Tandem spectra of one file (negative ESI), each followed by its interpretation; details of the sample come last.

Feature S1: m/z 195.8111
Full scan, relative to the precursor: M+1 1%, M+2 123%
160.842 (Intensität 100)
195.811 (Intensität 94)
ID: Likely inorganic or metal-containing ion. Observed at 5.0 min. Collision energy 30.

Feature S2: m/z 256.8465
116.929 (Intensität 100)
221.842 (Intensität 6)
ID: Likely inorganic or metal-containing ion. Observed at 5.0 min. Collision energy 30.

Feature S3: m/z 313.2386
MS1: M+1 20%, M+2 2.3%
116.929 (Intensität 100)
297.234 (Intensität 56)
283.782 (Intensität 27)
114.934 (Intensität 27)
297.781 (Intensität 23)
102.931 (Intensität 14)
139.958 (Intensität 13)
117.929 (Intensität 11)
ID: Ion formula C18H33O4-; adduct and structure open. A better scan would help confirm this. Some main peaks are unassigned, so the spectrum may be mixed. Observed at 5.0 min. Collision energy 30.

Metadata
Organism or sample type: Lacticaseibacillus casei
Acquired on: Thermo Orbitrap Exploris 120
Preparation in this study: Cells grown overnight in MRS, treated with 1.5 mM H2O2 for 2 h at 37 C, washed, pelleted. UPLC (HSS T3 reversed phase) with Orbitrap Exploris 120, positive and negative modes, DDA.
Method: negative ion mode, reversed phase
Genotype: evolved strain
Dose: 1.5 mM
Material: bacterial cells
Time: 2 hours
Treatment: hydrogen peroxide oxidative stress
Medium: MRS
Study: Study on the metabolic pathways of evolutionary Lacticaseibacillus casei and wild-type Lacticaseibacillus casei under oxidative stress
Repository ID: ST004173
